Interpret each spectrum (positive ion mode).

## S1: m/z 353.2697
(261.2215,1.00)(C18H29O+ (loss of C3H8O3))  (81.0701,0.47)(C6H9+)  (243.2115,0.47)(C18H27+)  (95.0858,0.46)(C7H11+)  (93.0699,0.39)(C7H9+)  (135.1170,0.34)(C10H15+)  (107.0857,0.33)(C8H11+)  (67.0548,0.31)(C5H7+)  (121.1013,0.28)  (149.1327,0.26)(C11H17+)  (109.1015,0.26)(C8H13+)  (79.0546,0.24)(C6H7+)  (173.1325,0.18)(C13H17+)  (187.1483,0.18)(C14H19+)  (163.1482,0.18)(C12H19+)  (147.1166,0.15)(C11H15+)  (105.0699,0.15)(C8H9+)  (159.1172,0.15)(C12H15+)  (145.1008,0.14)(C11H13+)  (137.1328,0.14)(C10H17+)  (161.1327,0.14)(C12H17+)  (131.0856,0.13)(C10H11+)  (123.1173,0.13)(C9H15+)  (353.2690,0.13)(C21H37O4+ precursor)  (119.0856,0.12)(C9H11+)  (177.1655,0.10)  (151.1489,0.09)(C11H19+)  (117.0700,0.09)(C9H9+)
Which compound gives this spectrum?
A weak lead: MG 18:3, C21H36O4, [M+H]+. Estimated probability 0.57. Retention time: 646 s.

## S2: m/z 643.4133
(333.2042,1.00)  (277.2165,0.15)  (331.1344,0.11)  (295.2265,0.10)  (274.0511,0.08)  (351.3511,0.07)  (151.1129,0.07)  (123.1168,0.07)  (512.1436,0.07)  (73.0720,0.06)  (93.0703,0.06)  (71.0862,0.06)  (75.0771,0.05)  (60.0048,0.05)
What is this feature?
Fragments with one fitting formula: 123.1168 C9H15+, 93.0703 C7H9+. Retention time: 651 s.

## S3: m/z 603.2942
(155.0107,1.00)(C3H8O5P+)  (98.9843,0.47)(H4O4P+)  (287.2362,0.40)  (133.1013,0.32)(C10H13+)  (269.2266,0.30)(C20H29+)  (91.0544,0.23)(C7H7+)  (81.0700,0.20)(C6H9+)  (105.0701,0.19)(C8H9+)  (119.0859,0.18)(C9H11+)  (95.0855,0.18)(C7H11+)  (189.1640,0.18)(C14H21+)  (203.1798,0.18)(C15H23+)  (175.1489,0.17)(C13H19+)  (67.0546,0.17)(C5H7+)  (361.2746,0.16)(C23H37O3+)  (157.1015,0.15)(C12H13+)  (161.1327,0.15)(C12H17+)  (131.0857,0.14)(C10H11+)  (245.2267,0.12)(C18H29+)  (171.1172,0.12)(C13H15+)  (93.0698,0.12)(C7H9+)  (121.1011,0.12)  (147.1172,0.11)(C11H15+)  (91.8891,0.10)  (109.0286,0.10)(C6H5O2+)  (79.0546,0.10)(C6H7+)  (185.1324,0.09)(C14H17+)  (69.0704,0.09)(C5H9+)
Which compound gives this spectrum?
Ion formula probably C29H48O11P+. Estimated probability 0.69. Retention time: 842 s.

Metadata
Mass spectrometer: Q Exactive
Run details: method: reverse phase C18, positive ESI, Q Exactive; extract: methanol-water 1:1; material: Tomato
Project: Burger ingredients common human diet
